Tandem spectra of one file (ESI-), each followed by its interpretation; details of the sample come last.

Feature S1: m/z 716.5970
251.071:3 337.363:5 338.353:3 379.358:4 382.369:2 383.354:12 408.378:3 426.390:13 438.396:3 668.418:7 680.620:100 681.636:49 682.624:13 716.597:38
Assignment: Probably Cer 42:1;O4, C42H83NO5, as [M+Cl]-. This ion alone may not settle the call. Elutes at 344 s. CE 20.
Assigned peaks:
  716.597: C42H83ClNO5- (precursor)
  680.620: C42H82NO5- loss of HCl
  426.390: C27H53ClN-
  383.354: C24H47O3-

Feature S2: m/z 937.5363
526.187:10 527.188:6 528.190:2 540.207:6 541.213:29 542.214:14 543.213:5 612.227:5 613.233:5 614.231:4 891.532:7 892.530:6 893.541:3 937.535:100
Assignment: Neutral losses: CO2 to 893.541, CH2O2 to 891.532. Elutes at 312 s. CE 20.

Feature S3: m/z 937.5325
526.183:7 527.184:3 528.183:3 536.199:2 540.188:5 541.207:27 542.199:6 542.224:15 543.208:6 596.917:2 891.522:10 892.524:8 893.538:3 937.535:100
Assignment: Neutral losses: CO2 to 893.538, CH2O2 to 891.522. Elutes at 339 s. CE 20.

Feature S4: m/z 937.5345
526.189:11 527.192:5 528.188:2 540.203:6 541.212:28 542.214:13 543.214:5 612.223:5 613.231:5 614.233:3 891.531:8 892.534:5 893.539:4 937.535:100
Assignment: Neutral losses: CO2 to 893.539, CH2O2 to 891.531. Elutes at 317 s. CE 20.

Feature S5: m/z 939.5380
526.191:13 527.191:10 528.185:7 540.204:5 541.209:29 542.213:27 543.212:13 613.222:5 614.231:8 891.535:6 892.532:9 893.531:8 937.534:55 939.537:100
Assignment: Neutral losses: CH2O2 to 893.531, CH4S to 891.535. Elutes at 336 s. CE 20.

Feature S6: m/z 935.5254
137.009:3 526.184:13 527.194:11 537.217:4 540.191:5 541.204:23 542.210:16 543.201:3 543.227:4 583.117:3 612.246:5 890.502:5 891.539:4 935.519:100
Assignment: Neutral losses: CO2 to 891.539, CH3NO to 890.502. Elutes at 296 s. CE 20.

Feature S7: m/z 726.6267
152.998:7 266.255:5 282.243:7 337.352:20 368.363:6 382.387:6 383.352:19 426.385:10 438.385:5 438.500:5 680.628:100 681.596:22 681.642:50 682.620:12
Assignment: Ion formula C43H84NO7-; adduct and structure open. A better scan would help confirm this. Elutes at 343 s. CE 20.

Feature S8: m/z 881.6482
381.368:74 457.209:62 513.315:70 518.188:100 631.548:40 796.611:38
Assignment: Ion formula probably C54H89O9-. A better scan would help confirm this. Much of the strong signal is not assigned to this ion. Elutes at 340 s. CE 20.

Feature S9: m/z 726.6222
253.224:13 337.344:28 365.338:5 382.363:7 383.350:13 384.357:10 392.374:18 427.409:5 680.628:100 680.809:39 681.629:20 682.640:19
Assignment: Ion formula C43H84NO7-; adduct and structure open. A better scan would help confirm this. Elutes at 340 s. CE 20.

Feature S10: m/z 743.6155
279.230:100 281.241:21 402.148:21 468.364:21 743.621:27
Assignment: Ion formula probably C47H83O6-. A better scan would help confirm this. Elutes at 343 s. CE 20.

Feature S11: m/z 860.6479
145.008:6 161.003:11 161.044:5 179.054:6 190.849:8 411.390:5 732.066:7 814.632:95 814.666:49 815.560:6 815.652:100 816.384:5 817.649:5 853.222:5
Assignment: Ion formula C47H90NO12-; adduct and structure open. Elutes at 291 s. CE 20.

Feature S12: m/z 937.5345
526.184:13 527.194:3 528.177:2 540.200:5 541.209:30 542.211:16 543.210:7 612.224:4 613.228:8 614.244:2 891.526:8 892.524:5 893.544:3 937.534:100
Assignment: Neutral losses: CO2 to 893.544, CH2O2 to 891.526. Elutes at 312 s. CE 20.

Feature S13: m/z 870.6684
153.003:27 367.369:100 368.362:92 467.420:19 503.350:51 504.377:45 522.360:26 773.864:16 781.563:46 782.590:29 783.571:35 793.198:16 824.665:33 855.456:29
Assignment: Ion formula probably C49H92NO11-. Elutes at 327 s. CE 20.

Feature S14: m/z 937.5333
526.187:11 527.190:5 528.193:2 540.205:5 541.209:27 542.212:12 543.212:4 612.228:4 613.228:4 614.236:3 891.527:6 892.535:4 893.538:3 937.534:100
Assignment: Neutral losses: CO2 to 893.538, CH2O2 to 891.527. Elutes at 321 s. CE 20.

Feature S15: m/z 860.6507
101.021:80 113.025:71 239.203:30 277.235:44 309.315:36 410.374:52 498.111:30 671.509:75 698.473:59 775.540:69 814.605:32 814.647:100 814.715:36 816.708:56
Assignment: Ion formula C47H90NO12-; adduct and structure open. Elutes at 290 s. CE 20.

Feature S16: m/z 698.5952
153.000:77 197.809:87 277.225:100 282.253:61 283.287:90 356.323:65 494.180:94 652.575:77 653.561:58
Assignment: Ion formula C41H80NO7-; adduct and structure open. This ion alone may not settle the call. Much of the strong signal is not assigned to this ion. Elutes at 312 s. CE 20.

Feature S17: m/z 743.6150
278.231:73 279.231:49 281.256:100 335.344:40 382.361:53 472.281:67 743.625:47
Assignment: Ion formula probably C47H83O6-. A better scan would help confirm this. Much of the strong signal is not assigned to this ion. Elutes at 342 s. CE 20.

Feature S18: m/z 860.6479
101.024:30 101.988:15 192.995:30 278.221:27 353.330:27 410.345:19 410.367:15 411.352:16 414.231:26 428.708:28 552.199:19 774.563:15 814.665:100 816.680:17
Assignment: Ion formula probably C47H90NO12-. Much of the strong signal is not assigned to this ion. Elutes at 291 s. CE 20.

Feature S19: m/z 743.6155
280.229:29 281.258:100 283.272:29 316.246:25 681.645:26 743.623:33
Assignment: Ion formula probably C47H83O6-. A better scan would help confirm this. Much of the strong signal is not assigned to this ion. Elutes at 343 s. CE 20.

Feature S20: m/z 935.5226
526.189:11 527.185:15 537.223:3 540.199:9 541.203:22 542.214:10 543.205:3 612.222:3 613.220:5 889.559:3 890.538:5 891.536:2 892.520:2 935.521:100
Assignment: Neutral losses: HNCO to 892.520, CO2 to 891.536. Elutes at 297 s. CE 20.

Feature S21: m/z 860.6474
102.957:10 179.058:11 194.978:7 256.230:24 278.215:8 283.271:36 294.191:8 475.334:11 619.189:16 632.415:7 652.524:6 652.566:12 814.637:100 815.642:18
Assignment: Ion formula probably C47H90NO12-. Elutes at 291 s. CE 20.
Assigned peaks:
  814.637: C46H88NO10- loss of CH2O2
  294.191: C13H28NO6-
  278.215: C17H28NO2-
  256.230: C15H30NO2-
  194.978: C4H3O9-

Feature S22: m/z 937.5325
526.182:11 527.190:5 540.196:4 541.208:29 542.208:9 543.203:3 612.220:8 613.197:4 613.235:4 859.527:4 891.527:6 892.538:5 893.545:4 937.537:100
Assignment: Neutral losses: CO2 to 893.545, CH2O2 to 891.527. Elutes at 340 s. CE 20.

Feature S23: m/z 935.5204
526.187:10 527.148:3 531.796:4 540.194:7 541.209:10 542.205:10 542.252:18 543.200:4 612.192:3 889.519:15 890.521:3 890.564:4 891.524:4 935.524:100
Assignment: Neutral losses: CO2 to 891.524, CH2O2 to 889.519. Elutes at 298 s. CE 20.

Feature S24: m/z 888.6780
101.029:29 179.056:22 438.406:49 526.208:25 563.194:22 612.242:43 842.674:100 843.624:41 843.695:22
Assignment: Ion formula probably C49H94NO12-. A better scan would help confirm this. Elutes at 319 s. CE 20.
Assigned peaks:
  843.624: C47H87O12- loss of C2H7N
  842.674: C48H92NO10- loss of CH2O2
  179.056: C6H11O6-

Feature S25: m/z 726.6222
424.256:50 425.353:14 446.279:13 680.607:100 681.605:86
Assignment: Ion formula C43H84NO7-; adduct and structure open. A better scan would help confirm this. Elutes at 339 s. CE 20.

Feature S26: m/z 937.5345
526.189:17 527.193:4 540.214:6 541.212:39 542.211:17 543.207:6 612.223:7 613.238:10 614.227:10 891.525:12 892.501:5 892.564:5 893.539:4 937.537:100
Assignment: Neutral losses: CO2 to 893.539, CH2O2 to 891.525. Elutes at 323 s. CE 20.

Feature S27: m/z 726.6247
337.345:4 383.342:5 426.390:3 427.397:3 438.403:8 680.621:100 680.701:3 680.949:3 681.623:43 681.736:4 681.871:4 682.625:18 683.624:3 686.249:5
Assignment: Ion formula C43H84NO7-; adduct and structure open. A better scan would help confirm this. Elutes at 344 s. CE 20.
Assigned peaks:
  680.621: C42H82NO5- loss of CH2O2

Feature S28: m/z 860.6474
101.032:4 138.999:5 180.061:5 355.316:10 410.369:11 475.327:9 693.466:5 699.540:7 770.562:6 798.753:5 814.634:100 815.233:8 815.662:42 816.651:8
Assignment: Ion formula probably C47H90NO12-. Elutes at 291 s. CE 20.

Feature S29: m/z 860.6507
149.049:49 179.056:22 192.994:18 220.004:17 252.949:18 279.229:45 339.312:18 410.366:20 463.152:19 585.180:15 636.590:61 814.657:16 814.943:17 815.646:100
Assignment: Ion formula probably C47H90NO12-. Elutes at 289 s. CE 20.
Assigned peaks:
  636.590: C40H78NO4-
  410.366: C25H48NO3-
  179.056: C6H11O6-

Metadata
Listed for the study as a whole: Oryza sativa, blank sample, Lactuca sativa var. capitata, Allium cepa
MS platform: Waters Xevo G2 Q-Tof
Sample: organism: Benincasa hispida; growth med: soil (promix and vermiculite); cultivar: Hime tougan; tissue: leaf, stem
Project: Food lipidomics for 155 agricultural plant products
